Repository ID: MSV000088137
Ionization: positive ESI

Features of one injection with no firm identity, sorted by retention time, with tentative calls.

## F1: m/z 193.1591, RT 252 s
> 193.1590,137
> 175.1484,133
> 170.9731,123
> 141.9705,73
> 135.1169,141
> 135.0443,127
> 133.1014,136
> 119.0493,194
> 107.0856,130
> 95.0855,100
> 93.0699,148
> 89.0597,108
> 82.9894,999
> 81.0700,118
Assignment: Best ion formula, uncertain: C13H21O+. A better scan would help confirm this. Some main peaks are unassigned, so the spectrum may be mixed.

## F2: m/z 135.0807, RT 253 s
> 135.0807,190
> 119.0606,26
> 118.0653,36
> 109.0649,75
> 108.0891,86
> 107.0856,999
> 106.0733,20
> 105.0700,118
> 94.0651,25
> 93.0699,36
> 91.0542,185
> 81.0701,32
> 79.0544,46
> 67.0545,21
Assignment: Likely formula C9H10O ([M+H]+, ion C9H11O+). Class: Benzene and substituted derivatives.
Structure candidates for C9H10O [M+H]+, most likely first: 3,4-Dimethylbenzaldehyde, Cc1ccc(C=O)cc1C 0.15 | 2,4-Dimethylbenzaldehyde, Cc1ccc(C=O)c(C)c1 0.07 | 3,5-Dimethylbenzaldehyde, Cc1cc(C)cc(C=O)c1 0.04 | other 0.74
Peaks: 79.0544 C6H7+ (C3H4O lost) | 91.0542 C7H7+ (C2H4O lost) | 105.0700 C8H9+ (CH2O lost) | 107.0856 C8H11+ (CO lost) | 109.0649 C7H9O+ (C2H2 lost) | 135.0807 precursor

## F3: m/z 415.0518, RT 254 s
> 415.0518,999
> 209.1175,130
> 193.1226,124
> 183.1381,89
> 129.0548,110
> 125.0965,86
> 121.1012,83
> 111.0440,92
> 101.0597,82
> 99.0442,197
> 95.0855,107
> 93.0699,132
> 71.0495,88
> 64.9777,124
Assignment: Small ions: 129.0548 C6H9O3+, 125.0965 C8H13O+, 121.1012 C9H13+, 111.0440 C6H7O2+, 101.0597 C5H9O2+, 99.0442 C5H7O2+, 95.0855 C7H11+, 93.0699 C7H9+, 71.0495 C4H7O+.

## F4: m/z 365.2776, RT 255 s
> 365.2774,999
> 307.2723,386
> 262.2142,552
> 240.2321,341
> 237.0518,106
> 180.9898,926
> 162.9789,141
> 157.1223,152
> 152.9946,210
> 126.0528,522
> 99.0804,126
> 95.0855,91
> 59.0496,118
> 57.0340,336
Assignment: Best ion formula, uncertain: C19H38N2NaO3+.
Peaks: 57.0340 C3H5O+ | 59.0496 C3H7O+ | 95.0855 C7H11+ | 99.0804 C6H11O+ | 126.0528 C4H9NNaO2+ | 157.1223 C9H17O2+ | 240.2321 C15H30NO+ (C4H8NNaO2 lost) | 262.2142 C15H29NNaO+ (C4H9NO2 lost) | 307.2723 C17H36N2NaO+ (C2H2O2 lost) | 365.2774 precursor

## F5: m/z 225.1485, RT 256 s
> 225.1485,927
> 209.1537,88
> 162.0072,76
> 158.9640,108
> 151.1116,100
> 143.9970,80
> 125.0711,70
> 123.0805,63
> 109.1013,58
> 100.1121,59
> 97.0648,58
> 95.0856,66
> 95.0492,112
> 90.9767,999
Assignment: Ion formula C13H21O3+; adduct and structure open. A better scan would help confirm this.

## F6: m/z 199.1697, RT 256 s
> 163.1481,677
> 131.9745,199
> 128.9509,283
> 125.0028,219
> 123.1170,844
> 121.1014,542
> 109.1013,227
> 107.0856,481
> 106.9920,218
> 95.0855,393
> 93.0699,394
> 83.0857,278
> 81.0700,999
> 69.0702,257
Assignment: Likely formula C12H22O2 ([M+H]+, ion C12H23O2+).
Peaks: 69.0702 C5H9+ (C7H14O2 lost) | 81.0700 C6H9+ (C6H14O2 lost) | 83.0857 C6H11+ (C6H12O2 lost) | 93.0699 C7H9+ (C5H14O2 lost) | 95.0855 C7H11+ (C5H12O2 lost) | 107.0856 C8H11+ (C4H12O2 lost) | 109.1013 C8H13+ (C4H10O2 lost) | 121.1014 C9H13+ (C3H10O2 lost) | 123.1170 C9H15+ (C3H8O2 lost) | 163.1481 C12H19+ (2 H2O lost)

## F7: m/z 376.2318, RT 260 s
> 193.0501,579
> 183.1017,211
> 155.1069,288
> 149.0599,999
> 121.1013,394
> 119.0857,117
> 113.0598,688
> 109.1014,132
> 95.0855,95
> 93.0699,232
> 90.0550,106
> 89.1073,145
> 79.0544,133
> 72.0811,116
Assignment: Small ions: 155.1069 C9H15O2+, 121.1013 C9H13+, 119.0857 C9H11+, 113.0598 C6H9O2+, 109.1014 C8H13+, 95.0855 C7H11+, 93.0699 C7H9+, 90.0550 C3H8NO2+, 89.1073 C4H13N2+, 79.0544 C6H7+, 72.0811 C4H10N+.

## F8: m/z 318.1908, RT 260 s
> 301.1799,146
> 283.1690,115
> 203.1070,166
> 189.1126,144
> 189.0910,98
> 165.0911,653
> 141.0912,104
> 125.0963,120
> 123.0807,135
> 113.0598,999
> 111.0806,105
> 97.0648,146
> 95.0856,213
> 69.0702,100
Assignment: Best ion formula, uncertain: C15H28NO6+.
Peaks: 69.0702 C5H9+ | 95.0856 C7H11+ | 97.0648 C6H9O+ | 111.0806 C7H11O+ | 113.0598 C6H9O2+ | 123.0807 C8H11O+ (C7H17NO5 lost) | 125.0963 C8H13O+ (C7H15NO5 lost) | 141.0912 C8H13O2+ (C7H15NO4 lost) | 165.0911 C10H13O2+ (C5H15NO4 lost) | 189.0910 C12H13O2+ (C3H15NO4 lost) | 189.1126 C9H17O4+ (C6H11NO2 lost) | 203.1070 C13H15O2+ (C2H13NO4 lost)

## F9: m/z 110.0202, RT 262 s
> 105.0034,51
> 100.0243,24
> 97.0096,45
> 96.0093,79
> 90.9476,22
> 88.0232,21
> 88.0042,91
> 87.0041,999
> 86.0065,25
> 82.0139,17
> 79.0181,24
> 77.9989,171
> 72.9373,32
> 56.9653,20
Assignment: Reads as magnesium adduct ion (MgC2H4N3O+). A better scan would help confirm this.

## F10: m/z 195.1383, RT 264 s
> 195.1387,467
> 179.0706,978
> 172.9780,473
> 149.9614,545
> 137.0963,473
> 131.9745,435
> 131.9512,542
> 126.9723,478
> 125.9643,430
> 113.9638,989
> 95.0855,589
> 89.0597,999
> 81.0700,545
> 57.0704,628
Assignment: Best ion formula, uncertain: C12H19O2+.
Peaks: 57.0704 C4H9+ (C8H10O2 lost) | 81.0700 C6H9+ (C6H10O2 lost) | 95.0855 C7H11+ (C5H8O2 lost) | 137.0963 C9H13O+ (C3H6O lost) | 195.1387 precursor

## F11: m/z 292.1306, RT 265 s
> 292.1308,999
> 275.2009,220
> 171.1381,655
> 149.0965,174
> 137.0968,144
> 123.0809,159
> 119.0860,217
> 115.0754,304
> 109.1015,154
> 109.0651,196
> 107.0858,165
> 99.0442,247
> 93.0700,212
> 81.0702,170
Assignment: Best ion formula, uncertain: C17H19NNaO2+. Another ion of the same compound would help confirm this.
Peaks: 81.0702 C6H9+ | 93.0700 C7H9+ (C10H10NNaO2 lost) | 99.0442 C5H7O2+ (C12H12NNa lost) | 107.0858 C8H11+ (C9H8NNaO2 lost) | 109.0651 C7H9O+ (C10H10NNaO lost) | 109.1015 C8H13+ (C9H6NNaO2 lost) | 115.0754 C6H11O2+ (C11H8NNa lost) | 119.0860 C9H11+ (C8H8NNaO2 lost) | 123.0809 C8H11O+ (C9H8NNaO lost) | 137.0968 C9H13O+ (C8H6NNaO lost) | 149.0965 C10H13O+ (C7H6NNaO lost) | 292.1308 precursor

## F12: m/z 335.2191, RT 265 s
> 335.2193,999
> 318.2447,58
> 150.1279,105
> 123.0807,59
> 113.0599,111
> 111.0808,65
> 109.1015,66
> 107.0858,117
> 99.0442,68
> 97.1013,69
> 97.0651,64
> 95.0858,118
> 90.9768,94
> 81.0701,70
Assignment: Best ion formula, uncertain: C18H32NaO4+. A better scan would help confirm this.
Structure candidates for C18H32O4 [M+Na]+, most likely first: CCCCCC1OC1CC1OC1CCCCCCCC(=O)O 0.12 | other 0.88
Peaks: 81.0701 C6H9+ | 95.0858 C7H11+ | 97.0651 C6H9O+ | 97.1013 C7H13+ | 99.0442 C5H7O2+ | 107.0858 C8H11+ | 109.1015 C8H13+ | 111.0808 C7H11O+ | 113.0599 C6H9O2+ | 123.0807 C8H11O+ | 335.2193 precursor

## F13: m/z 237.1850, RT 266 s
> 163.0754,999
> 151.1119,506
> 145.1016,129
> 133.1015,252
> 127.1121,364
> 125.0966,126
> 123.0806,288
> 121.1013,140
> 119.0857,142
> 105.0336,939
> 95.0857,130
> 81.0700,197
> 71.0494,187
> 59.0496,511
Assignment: Likely formula C15H24O2 ([M+H]+, ion C15H25O2+).
Peaks: 59.0496 C3H7O+ (C12H18O lost) | 71.0494 C4H7O+ (C11H18O lost) | 81.0700 C6H9+ (C9H16O2 lost) | 95.0857 C7H11+ (C8H14O2 lost) | 105.0336 C7H5O+ (C8H20O lost) | 119.0857 C9H11+ (C6H14O2 lost) | 121.1013 C9H13+ (C6H12O2 lost) | 123.0806 C8H11O+ (C7H14O lost) | 125.0966 C8H13O+ (C7H12O lost) | 127.1121 C8H15O+ (C7H10O lost) | 133.1015 C10H13+ (C5H12O2 lost) | 151.1119 C10H15O+ (C5H10O lost)

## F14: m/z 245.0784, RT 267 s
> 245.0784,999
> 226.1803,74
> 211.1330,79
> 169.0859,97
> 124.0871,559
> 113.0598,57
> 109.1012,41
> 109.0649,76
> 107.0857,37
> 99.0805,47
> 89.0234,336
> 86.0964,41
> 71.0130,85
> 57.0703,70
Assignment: Ion formula C12H14NaO4+; adduct and structure open. Class: Benzene and substituted derivatives. Another ion of the same compound would help confirm this.
Peaks: 57.0703 C4H9+ (C8H5NaO4 lost) | 71.0130 C3H3O2+ (C9H11NaO2 lost) | 89.0234 C3H5O3+ (C9H9NaO lost) | 99.0805 C6H11O+ (C6H3NaO3 lost) | 107.0857 C8H11+ (C4H3NaO4 lost) | 109.0649 C7H9O+ (C5H5NaO3 lost) | 109.1012 C8H13+ (C4HNaO4 lost) | 113.0598 C6H9O2+ (C6H5NaO2 lost) | 169.0859 C9H13O3+ (C3HNaO lost) | 245.0784 precursor

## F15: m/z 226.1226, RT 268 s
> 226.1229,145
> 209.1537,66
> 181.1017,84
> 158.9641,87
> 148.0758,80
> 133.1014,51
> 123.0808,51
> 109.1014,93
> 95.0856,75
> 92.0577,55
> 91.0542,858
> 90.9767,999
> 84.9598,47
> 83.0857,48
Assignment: Best ion formula, uncertain: C15H16NO+.

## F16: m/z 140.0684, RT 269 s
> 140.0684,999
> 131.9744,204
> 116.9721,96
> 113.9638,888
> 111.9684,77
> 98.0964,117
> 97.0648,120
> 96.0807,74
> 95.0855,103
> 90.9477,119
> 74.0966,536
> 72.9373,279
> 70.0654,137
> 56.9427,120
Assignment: Small ions: 70.0654 C4H8N+. Commonly read as 70.0654 (proline immonium), though other structures fit.

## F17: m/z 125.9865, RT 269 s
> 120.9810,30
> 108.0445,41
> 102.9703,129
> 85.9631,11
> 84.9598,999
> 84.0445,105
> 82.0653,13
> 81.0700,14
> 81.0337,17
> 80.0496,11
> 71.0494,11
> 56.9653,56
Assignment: Reads as calcium adduct ion (CaC3H4NO2+).

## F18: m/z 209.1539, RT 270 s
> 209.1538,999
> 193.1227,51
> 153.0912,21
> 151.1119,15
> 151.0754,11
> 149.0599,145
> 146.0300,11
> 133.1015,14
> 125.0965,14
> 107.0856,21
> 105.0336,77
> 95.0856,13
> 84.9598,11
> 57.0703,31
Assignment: Best ion formula, uncertain: C13H21O2+.
Peaks: 57.0703 C4H9+ (C9H12O2 lost) | 95.0856 C7H11+ (C6H10O2 lost) | 105.0336 C7H5O+ (C6H16O lost) | 107.0856 C8H11+ (C5H10O2 lost) | 125.0965 C8H13O+ (C5H8O lost) | 133.1015 C10H13+ (C3H8O2 lost) | 151.0754 C9H11O2+ (C4H10 lost) | 151.1119 C10H15O+ (C3H6O lost) | 153.0912 C9H13O2+ (C4H8 lost) | 193.1227 C12H17O2+ (CH4 lost) | 209.1538 precursor

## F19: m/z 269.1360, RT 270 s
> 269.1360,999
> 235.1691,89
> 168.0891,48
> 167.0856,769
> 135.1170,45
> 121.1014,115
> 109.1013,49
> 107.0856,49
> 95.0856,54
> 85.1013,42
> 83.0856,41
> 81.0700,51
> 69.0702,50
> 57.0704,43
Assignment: Best ion formula, uncertain: C12H22NaO5+.

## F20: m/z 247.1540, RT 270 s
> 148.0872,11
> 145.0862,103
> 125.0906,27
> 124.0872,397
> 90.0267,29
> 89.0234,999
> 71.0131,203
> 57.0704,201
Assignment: Tentatively dibutyl (s)-malate, CCCCOC(=O)CC(O)C(=O)OCCCC (C12H22O5, [M+H]+). Class: Hydroxy acids and derivatives.
Structure candidates for C12H22O5 [M+H]+, most likely first: dibutyl (s)-malate, CCCCOC(=O)CC(O)C(=O)OCCCC 0.67 | other 0.33
Peaks: 57.0704 C4H9+ (C8H14O5 lost) | 71.0131 C3H3O2+ (C9H20O3 lost) | 89.0234 C3H5O3+ (C9H18O2 lost) | 145.0862 C7H13O3+ (C5H10O2 lost)

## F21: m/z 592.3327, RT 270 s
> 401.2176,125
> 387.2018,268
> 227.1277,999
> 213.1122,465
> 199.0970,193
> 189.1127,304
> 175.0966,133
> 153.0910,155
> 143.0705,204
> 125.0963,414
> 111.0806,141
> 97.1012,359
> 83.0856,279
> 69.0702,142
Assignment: Best ion formula, uncertain: C28H50NO12+.
Peaks: 69.0702 C5H9+ | 83.0856 C6H11+ | 97.1012 C7H13+ | 111.0806 C7H11O+ | 125.0963 C8H13O+ | 143.0705 C7H11O3+ | 153.0910 C9H13O2+ | 175.0966 C8H15O4+ | 189.1127 C9H17O4+ | 199.0970 C10H15O4+ | 213.1122 C11H17O4+ | 227.1277 C12H19O4+ | 387.2018 C19H31O8+ | 401.2176 C20H33O8+ (C8H17NO4 lost)

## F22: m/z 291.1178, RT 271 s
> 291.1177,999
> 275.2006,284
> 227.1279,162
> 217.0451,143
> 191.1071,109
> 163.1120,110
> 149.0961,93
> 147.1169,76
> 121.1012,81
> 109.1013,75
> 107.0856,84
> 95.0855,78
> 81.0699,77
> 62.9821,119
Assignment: Small ions: 163.1120 C11H15O+, 149.0961 C10H13O+, 147.1169 C11H15+, 121.1012 C9H13+, 109.1013 C8H13+, 107.0856 C8H11+, 95.0855 C7H11+, 81.0699 C6H9+.

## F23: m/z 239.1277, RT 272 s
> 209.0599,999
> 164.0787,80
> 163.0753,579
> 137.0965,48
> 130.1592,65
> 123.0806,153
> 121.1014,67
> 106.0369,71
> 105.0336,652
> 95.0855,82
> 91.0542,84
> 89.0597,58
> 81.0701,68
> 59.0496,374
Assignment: Likely formula C13H18O4 ([M+H]+, ion C13H19O4+). Class: Benzene and substituted derivatives.
Peaks: 59.0496 C3H7O+ (C10H12O3 lost) | 81.0701 C6H9+ (C7H10O4 lost) | 89.0597 C4H9O2+ (C9H10O2 lost) | 91.0542 C7H7+ (C6H12O4 lost) | 95.0855 C7H11+ (C6H8O4 lost) | 105.0336 C7H5O+ (C6H14O3 lost) | 121.1014 C9H13+ (C4H6O4 lost) | 123.0806 C8H11O+ (C5H8O3 lost) | 137.0965 C9H13O+ (C4H6O3 lost) | 163.0753 C10H11O2+ (C3H8O2 lost)

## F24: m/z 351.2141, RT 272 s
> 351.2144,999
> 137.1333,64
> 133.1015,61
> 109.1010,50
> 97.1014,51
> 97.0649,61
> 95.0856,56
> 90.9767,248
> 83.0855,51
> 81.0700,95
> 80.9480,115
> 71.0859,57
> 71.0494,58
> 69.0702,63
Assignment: Likely formula C18H32O5 ([M+Na]+, ion C18H32NaO5+). A better scan would help confirm this.
Peaks: 69.0702 C5H9+ | 71.0494 C4H7O+ | 71.0859 C5H11+ | 81.0700 C6H9+ | 83.0855 C6H11+ | 95.0856 C7H11+ | 97.0649 C6H9O+ | 97.1014 C7H13+ | 109.1010 C8H13+ | 133.1015 C10H13+ | 137.1333 C10H17+ | 351.2144 precursor

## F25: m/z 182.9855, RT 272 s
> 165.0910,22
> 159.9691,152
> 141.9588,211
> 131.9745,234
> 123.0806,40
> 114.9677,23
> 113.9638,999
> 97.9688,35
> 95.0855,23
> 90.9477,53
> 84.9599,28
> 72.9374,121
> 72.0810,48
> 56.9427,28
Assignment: Likely inorganic or metal-containing ion.

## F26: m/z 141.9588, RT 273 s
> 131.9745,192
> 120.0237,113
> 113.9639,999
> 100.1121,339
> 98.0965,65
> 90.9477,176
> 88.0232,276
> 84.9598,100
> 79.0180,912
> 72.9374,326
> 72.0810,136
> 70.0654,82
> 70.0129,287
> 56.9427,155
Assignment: Reads as iron adduct ion (FeC3H4NO2+).

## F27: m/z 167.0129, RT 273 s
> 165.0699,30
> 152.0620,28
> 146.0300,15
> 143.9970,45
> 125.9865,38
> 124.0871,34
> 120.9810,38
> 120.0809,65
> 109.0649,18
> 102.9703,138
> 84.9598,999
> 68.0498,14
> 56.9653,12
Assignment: Reads as calcium adduct ion (CaC5H7N2O2+).

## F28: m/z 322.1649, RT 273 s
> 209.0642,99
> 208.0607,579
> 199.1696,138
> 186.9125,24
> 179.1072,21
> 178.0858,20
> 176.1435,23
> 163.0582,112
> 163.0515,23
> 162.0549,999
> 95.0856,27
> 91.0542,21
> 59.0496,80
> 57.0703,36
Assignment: Best ion formula, uncertain: C17H24NO5+.
Peaks: 59.0496 C3H7O+ | 162.0549 C9H8NO2+ (C8H16O3 lost) | 208.0607 C10H10NO4+ (C7H14O lost)

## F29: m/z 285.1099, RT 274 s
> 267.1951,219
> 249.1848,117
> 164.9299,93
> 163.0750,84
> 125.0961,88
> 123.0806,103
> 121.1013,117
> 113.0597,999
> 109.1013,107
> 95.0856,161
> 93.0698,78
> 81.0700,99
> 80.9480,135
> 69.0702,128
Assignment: Small ions: 125.0961 C8H13O+, 123.0806 C8H11O+, 121.1013 C9H13+, 113.0597 C6H9O2+, 109.1013 C8H13+, 95.0856 C7H11+, 93.0698 C7H9+, 81.0700 C6H9+, 69.0702 C5H9+. Formula candidates: C10H22O7P+ (60% of fragment height).
